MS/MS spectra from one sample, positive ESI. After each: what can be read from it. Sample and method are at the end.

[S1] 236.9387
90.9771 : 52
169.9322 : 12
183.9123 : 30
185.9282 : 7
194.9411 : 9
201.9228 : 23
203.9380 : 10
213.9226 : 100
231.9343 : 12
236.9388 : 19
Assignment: Likely inorganic or metal-containing ion. Retention 1.3 min.

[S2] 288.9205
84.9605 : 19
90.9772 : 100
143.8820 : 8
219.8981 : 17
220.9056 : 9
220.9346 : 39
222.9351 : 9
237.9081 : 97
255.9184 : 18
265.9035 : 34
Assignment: Likely inorganic or metal-containing ion. Retention 1.4 min.

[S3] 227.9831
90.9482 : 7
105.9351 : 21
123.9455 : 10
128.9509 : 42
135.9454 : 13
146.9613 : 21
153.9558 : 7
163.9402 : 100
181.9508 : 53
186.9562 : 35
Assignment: Likely inorganic or metal-containing ion. Retention 1.5 min.

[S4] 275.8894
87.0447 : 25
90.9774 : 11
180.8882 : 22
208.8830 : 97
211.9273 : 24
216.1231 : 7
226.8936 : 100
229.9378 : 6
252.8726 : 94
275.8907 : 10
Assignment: Likely inorganic or metal-containing ion. Retention 1.5 min.

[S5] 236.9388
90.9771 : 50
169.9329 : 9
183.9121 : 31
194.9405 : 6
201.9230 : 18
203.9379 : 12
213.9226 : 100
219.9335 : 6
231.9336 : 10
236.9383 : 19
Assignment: Likely inorganic or metal-containing ion. Retention 1.6 min.

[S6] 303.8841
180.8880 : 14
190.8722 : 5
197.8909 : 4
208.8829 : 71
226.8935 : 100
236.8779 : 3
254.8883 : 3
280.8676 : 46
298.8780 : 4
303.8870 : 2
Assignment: Likely inorganic or metal-containing ion. Retention 1.6 min.

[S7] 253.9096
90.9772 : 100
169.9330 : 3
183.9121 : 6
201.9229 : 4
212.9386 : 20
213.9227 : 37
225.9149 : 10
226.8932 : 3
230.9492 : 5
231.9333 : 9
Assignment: Likely inorganic or metal-containing ion. Retention 1.7 min.

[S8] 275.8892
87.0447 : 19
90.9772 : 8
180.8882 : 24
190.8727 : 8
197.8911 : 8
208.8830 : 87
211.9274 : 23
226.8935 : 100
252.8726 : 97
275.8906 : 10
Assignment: Likely inorganic or metal-containing ion. Retention 1.9 min.

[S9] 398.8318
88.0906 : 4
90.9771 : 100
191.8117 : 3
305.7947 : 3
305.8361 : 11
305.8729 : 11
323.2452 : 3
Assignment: Likely inorganic or metal-containing ion. A better scan would help confirm this. Retention 2.0 min.

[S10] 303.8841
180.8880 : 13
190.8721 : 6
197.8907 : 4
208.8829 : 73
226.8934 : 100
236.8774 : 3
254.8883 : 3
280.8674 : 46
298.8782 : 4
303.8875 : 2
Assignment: Likely inorganic or metal-containing ion. Retention 2.1 min.

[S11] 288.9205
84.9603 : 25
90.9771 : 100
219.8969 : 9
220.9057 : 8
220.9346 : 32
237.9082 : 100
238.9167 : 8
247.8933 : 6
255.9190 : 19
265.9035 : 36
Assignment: Likely inorganic or metal-containing ion. Retention 2.2 min.

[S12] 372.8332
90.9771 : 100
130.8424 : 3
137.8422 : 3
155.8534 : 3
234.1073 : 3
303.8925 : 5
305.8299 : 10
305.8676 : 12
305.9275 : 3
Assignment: Likely inorganic or metal-containing ion. Retention 2.2 min.

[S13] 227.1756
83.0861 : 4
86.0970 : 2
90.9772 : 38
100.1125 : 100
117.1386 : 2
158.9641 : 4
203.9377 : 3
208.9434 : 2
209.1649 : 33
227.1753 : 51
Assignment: [M+H]+ of C12H22N2O2; best candidate, uncertain: 1,8-diazacyclotetradecane-2,7-dione, O=C1CCCCC(=O)NCCCCCCN1. Retention 2.5 min.
Structure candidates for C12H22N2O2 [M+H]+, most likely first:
- 65% 1,8-diazacyclotetradecane-2,7-dione, O=C1CCCCC(=O)NCCCCCCN1
- 35% something else
Assigned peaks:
- m/z 83.0861 C6H11+
- m/z 100.1125 C6H14N+
- m/z 209.1649 C12H21N2O+ (H2O lost)
- m/z 227.1753 precursor

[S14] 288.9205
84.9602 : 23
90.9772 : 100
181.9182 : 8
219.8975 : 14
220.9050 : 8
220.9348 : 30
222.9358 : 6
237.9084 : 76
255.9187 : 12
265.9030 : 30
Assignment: Likely inorganic or metal-containing ion. Retention 2.5 min.

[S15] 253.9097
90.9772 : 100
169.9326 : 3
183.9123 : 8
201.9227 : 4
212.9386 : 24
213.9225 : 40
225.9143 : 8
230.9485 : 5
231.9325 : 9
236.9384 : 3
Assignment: Likely inorganic or metal-containing ion. Retention 2.5 min.

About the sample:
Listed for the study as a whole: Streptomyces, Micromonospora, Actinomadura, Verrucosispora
Mass spectrometer: Q Exactive
Method: Q Exactive, C18, positive mode
Strain: PTE-065
Medium: medium A1
Time: 7 days
Extract: ethyl acetate
Material: bacterial culture crude extract
Title: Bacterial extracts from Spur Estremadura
